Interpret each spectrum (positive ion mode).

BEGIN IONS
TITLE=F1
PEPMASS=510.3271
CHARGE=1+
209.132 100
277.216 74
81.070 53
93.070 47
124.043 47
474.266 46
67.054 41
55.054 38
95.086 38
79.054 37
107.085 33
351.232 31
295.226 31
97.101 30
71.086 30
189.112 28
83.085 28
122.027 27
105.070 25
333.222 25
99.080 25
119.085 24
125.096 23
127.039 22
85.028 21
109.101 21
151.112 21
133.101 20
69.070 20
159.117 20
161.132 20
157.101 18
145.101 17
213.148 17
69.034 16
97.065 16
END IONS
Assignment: Likely formula C24H44O10 ([M+NH4]+, ion C24H48NO10+). This scan alone may not settle the call. Estimated probability 0.83. Retention time: 5.2 min.
Peaks:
277.216 = C18H29O2+
213.148 = C12H21O3+
209.132 = C16H17+
189.112 = C9H17O4+
161.132 = C12H17+
159.117 = C12H15+
157.101 = C12H13+
151.112 = C10H15O+
145.101 = C11H13+
133.101 = C10H13+
127.039 = C6H7O3+
125.096 = C8H13O+
119.085 = C9H11+
109.101 = C8H13+
107.085 = C8H11+
105.070 = C8H9+
99.080 = C6H11O+
97.101 = C7H13+
97.065 = C6H9O+
95.086 = C7H11+
93.070 = C7H9+
85.028 = C4H5O2+
83.085 = C6H11+
81.070 = C6H9+
79.054 = C6H7+
71.086 = C5H11+
69.070 = C5H9+
69.034 = C4H5O+
67.054 = C5H7+
55.054 = C4H7+

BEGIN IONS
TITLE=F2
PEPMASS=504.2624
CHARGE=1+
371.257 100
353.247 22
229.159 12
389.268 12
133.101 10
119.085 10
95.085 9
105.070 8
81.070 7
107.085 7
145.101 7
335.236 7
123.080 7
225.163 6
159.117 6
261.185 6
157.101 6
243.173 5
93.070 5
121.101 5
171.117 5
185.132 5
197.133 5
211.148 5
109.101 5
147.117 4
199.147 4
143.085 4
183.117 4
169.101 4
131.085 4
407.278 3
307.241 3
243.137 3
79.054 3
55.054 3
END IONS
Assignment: Composition C24H42NO8S+; not identified further. Some main peaks are unassigned, so the spectrum may be mixed. Retention time: 5.3 min.

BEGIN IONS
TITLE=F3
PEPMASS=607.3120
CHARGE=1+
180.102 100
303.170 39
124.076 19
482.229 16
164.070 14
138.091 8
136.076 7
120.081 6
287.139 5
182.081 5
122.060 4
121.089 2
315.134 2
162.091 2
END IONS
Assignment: Likely formula C33H42N4O7 ([M+H]+, ion C33H43N4O7+). Likely class: Tetrapyrroles and derivatives. Estimated probability 0.81. Retention time: 5.3 min.
Peaks:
482.229 = C26H32N3O6+
303.170 = C17H23N2O3+
287.139 = C16H19N2O3+
182.081 = C9H12NO3+
180.102 = C10H14NO2+
164.070 = C9H10NO2+
138.091 = C8H12NO+
136.076 = C8H10NO+
124.076 = C7H10NO+
122.060 = C7H8NO+
120.081 = C8H10N+

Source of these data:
Sample origin: Mus musculus
Mass spectrometer: Q Exactive
Study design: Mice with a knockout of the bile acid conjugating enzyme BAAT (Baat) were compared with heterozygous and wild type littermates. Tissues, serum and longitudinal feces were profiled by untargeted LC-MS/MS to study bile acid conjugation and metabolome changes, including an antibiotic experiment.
Genotype: Baat knockout
Material: feces
Extract: 70% methanol
Data set: BAAT knockout mouse metabolome
